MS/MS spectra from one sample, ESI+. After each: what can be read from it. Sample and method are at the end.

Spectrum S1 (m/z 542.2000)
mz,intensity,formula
58.066,100,C3H8N+
59.073,15,
60.045,14,C2H6NO+
70.065,93,C4H8N+
72.081,48,C4H10N+
84.045,25,C4H6NO+
84.081,58,C5H10N+
86.097,96,C5H12N+
97.028,14,C5H5O2+
110.071,18,
120.081,23,C8H10N+
129.103,28,
136.076,28,C8H10NO+
144.102,26,C7H14NO2+
169.134,14,
255.064,20,
269.081,78,C16H13O4+
279.170,15,
288.144,26,C13H22NO6+
295.164,23,
321.076,19,C19H13O5+
542.202,93,precursor
Tentative composition C28H32NO10+. A better scan would help confirm this. Confidence 0.55. Retention time: 2.8 min.

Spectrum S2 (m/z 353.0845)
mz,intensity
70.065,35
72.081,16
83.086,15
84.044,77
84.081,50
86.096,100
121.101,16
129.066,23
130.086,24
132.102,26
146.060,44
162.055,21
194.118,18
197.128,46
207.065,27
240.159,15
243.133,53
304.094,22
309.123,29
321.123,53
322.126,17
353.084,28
Low-mass fragments fit 132.102 C6H14NO2+, 130.086 C6H12NO2+, 129.066 C5H9N2O2+, 121.101 C9H13+, 86.096 C5H12N+, 84.081 C5H10N+, 84.044 C4H6NO+, 83.086 C6H11+, 72.081 C4H10N+, 70.065 C4H8N+. Possible markers: 86.096 (leucine or isoleucine immonium), 84.081 (lysine or pipecolate immonium), 84.044 (glutamate or glutamine fragment). Formula: undetermined. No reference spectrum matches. Retention time: 2.3 min.

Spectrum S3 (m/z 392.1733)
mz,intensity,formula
61.011,8,C2H5S+
70.065,6,C4H8N+
82.065,6,C5H8N+
84.081,9,C5H10N+
86.024,13,C3H4NO2+
86.096,6,C5H12N+
132.029,100,C4H6NO4+
133.032,13,
158.045,8,C6H8NO4+
160.042,11,C6H10NO2S+
206.048,46,C7H12NO4S+
298.163,7,
310.164,4,C16H24NO5+ loss of CH6O2S
346.168,15,C16H28NO5S+ loss of CH2O2
Tentative composition C17H30NO7S+. Confidence 0.54. Retention time: 3.1 min.

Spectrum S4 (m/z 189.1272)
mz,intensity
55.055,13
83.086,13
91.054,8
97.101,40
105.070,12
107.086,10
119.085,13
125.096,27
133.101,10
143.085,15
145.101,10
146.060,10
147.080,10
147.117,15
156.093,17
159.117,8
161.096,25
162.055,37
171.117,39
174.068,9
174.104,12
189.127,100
Precursor loses H2O to 171.117, C2H4 to 161.096, C2H2O to 147.117, C2H6O to 143.085. Low-mass fragments fit 171.117 C13H15+, 159.117 C12H15+, 147.117 C11H15+, 145.101 C11H13+, 143.085 C11H11+, 133.101 C10H13+, 119.085 C9H11+, 107.086 C8H11+, 105.070 C8H9+, 97.101 C7H13+, 91.054 C7H7+, 83.086 C6H11+, 55.055 C4H7+. Possible markers: 91.054 (benzyl or tropylium). Formula: undetermined. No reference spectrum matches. Retention time: 3.1 min.

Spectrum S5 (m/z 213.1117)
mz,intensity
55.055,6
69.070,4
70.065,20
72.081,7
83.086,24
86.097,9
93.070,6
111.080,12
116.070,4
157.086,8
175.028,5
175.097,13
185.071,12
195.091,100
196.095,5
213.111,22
Low-mass fragments fit 157.086 C8H13O3+, 111.080 C7H11O+, 93.070 C7H9+, 83.086 C6H11+, 72.081 C4H10N+, 70.065 C4H8N+, 55.055 C4H7+. Possible markers: 70.065 (proline immonium). Formula: undetermined. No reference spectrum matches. Retention time: 2.7 min.

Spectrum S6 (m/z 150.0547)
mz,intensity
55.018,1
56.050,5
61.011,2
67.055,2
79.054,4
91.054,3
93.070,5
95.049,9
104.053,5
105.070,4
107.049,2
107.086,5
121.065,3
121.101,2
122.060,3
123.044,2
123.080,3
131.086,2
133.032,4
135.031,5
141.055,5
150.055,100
C8H8NO2+; most likely C8H7NO2 as [M+H]+. No structure assigned. Retention time: 2.2 min.

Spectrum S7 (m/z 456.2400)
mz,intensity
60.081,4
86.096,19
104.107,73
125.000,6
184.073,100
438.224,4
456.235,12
Low-mass fragments fit 104.107 C5H14NO+, 86.096 C5H12N+. Possible markers: 104.107 (choline). Formula: undetermined. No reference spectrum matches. Retention time: 3.4 min.

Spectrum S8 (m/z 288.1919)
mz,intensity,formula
70.065,44,C4H8N+
84.081,44,C5H10N+
86.060,26,C4H8NO+
86.097,77,C5H12N+
112.075,44,C6H10NO+
123.055,35,C6H7N2O+
127.039,26,C6H7O3+
129.102,39,C6H13N2O+
130.065,41,C9H8N+
130.086,23,C6H12NO2+
132.102,65,C6H14NO2+
157.076,98,C10H9N2+
157.097,27,C7H13N2O2+
157.134,16,C8H17N2O+
158.060,100,C10H8NO+
175.086,40,C10H11N2O+
199.086,29,
203.081,80,
203.139,52,C9H19N2O3+ loss of C4H7NO
225.160,15,C12H21N2O2+ loss of CH5NO2
271.071,31,
271.165,57,C13H23N2O4+ loss of NH3
Tentative composition C13H26N3O4+. Confidence 0.55. Retention time: 2.0 min.
Chance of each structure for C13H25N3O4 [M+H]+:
Gly-Val-Leu, CC(C)CC(NC(=O)C(NC(=O)CN)C(C)C)C(=O)O, p=0.06
Gly-Val-Ile, CCC(C)C(NC(=O)C(NC(=O)CN)C(C)C)C(=O)O, p=0.05
something else, p=0.89

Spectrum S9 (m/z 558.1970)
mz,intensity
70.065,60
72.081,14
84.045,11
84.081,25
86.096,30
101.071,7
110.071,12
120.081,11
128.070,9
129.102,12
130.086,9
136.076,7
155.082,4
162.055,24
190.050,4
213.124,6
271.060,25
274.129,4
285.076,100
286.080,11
Low-mass fragments fit 136.076 C8H10NO+, 130.086 C6H12NO2+, 129.102 C6H13N2O+, 128.070 C6H10NO2+, 120.081 C8H10N+, 110.071 C5H8N3+, 101.071 C4H9N2O+, 86.096 C5H12N+, 84.081 C5H10N+, 84.045 C4H6NO+, 72.081 C4H10N+, 70.065 C4H8N+. Possible markers: 86.096 (leucine or isoleucine immonium), 84.081 (lysine or pipecolate immonium), 70.065 (proline immonium). Formula: undetermined. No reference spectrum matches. Retention time: 2.8 min.

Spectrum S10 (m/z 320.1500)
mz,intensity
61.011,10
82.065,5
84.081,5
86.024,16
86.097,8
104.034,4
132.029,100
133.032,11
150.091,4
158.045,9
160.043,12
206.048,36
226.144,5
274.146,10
Low-mass fragments fit 158.045 C6H8NO4+, 86.097 C5H12N+, 86.024 C3H4NO2+, 82.065 C5H8N+. Formula: undetermined. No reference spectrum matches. Retention time: 2.8 min.

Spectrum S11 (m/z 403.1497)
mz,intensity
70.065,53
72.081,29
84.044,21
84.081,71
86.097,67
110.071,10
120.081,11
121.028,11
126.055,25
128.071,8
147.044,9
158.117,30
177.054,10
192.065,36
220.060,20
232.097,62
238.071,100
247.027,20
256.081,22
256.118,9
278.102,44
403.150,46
Tentative formulas, best first: C20H23N2O7+ 0.65. Top candidate: [M+H]+ of C20H22N2O7. Assuming C20H23N2O7+: peaks explained: 278.102 C14H16NO5+, 256.118 C12H18NO5+, 256.081 C11H14NO6+, 238.071 C11H12NO5+, 232.097 C13H14NO3+, 220.060 C11H10NO4+, 192.065 C10H10NO3+, 177.054 C10H9O3+, 158.117 C8H16NO2+, 147.044 C9H7O2+, 128.071 C6H10NO2+, 126.055 C6H8NO2+, 121.028 C7H5O2+, 120.081 C8H10N+, 86.097 C5H12N+, 84.081 C5H10N+, 84.044 C4H6NO+, 72.081 C4H10N+, 70.065 C4H8N+. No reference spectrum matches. Retention time: 2.7 min.

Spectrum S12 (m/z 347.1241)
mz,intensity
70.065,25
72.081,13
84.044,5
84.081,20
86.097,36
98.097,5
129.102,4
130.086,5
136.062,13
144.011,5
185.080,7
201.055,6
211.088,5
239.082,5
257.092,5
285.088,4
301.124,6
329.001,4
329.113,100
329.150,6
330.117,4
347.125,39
Precursor loses H2O to 329.113. Low-mass fragments fit 136.062 C5H6N5+, 98.097 C6H12N+, 86.097 C5H12N+, 84.081 C5H10N+, 84.044 C4H6NO+, 72.081 C4H10N+, 70.065 C4H8N+. Possible markers: 86.097 (leucine or isoleucine immonium), 84.081 (lysine or pipecolate immonium), 70.065 (proline immonium). Formula: undetermined. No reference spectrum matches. Retention time: 2.0 min.

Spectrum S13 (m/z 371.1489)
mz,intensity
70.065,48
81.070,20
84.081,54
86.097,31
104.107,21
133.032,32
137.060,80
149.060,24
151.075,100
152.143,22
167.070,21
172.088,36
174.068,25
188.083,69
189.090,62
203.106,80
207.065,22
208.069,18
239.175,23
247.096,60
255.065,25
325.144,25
Precursor loses CH2O2 to 325.144. Low-mass fragments fit 152.143 C10H18N+, 104.107 C5H14NO+, 86.097 C5H12N+, 84.081 C5H10N+, 81.070 C6H9+, 70.065 C4H8N+. Possible markers: 104.107 (choline), 86.097 (leucine or isoleucine immonium), 84.081 (lysine or pipecolate immonium). Formula: undetermined. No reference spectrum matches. Retention time: 3.4 min.

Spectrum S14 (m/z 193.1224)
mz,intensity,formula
58.066,12,
91.054,17,C7H7+
98.060,29,
105.070,22,C8H9+ loss of C4H8O2
118.066,7,
119.086,8,C9H11+ loss of C3H6O2
121.065,6,C8H9O+ loss of C4H8O
131.086,10,C10H11+ loss of C2H6O2
133.028,9,
133.065,17,C9H9O+ loss of C3H8O
133.101,100,C10H13+ loss of C2H4O2
135.044,34,C8H7O2+ loss of C4H10
146.060,22,
146.096,60,
147.064,7,
147.100,15,
147.117,11,C11H15+ loss of CH2O2
161.060,14,
166.050,14,
174.054,12,
175.111,13,C12H15O+ loss of H2O
193.122,22,precursor
The ion is C12H17O2+. A better scan would help confirm this. Confidence 0.98. Retention time: 2.0 min.
Chance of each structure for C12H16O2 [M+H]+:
CC(=O)OC1CC2CC1C1CC=CC21, p=0.19
C=C(C)C1C=CC2(C)OC(=O)CC2C1, p=0.05
something else, p=0.76

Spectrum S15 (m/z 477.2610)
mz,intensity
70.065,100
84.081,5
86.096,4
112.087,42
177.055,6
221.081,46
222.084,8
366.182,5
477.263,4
Low-mass fragments fit 112.087 C5H10N3+, 84.081 C5H10N+, 70.065 C4H8N+. Possible markers: 70.065 (proline immonium). Formula: undetermined. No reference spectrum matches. Retention time: 2.6 min.

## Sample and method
Source given for the study: C57BL/6N
Acquired on: Q Exactive
Preparation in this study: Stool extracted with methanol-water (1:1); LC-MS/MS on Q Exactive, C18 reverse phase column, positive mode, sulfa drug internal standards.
Run details: latitude and longitude as deposited: 42.06 N, 87.67 W; time: post stress; material: control food; method: C18 reverse phase, positive mode, Q Exactive; extract: methanol-water (1:1)
Project: ONR Primary - Stool
Keywords: sleep, GNPS, ONR, Stool, Metabolomics
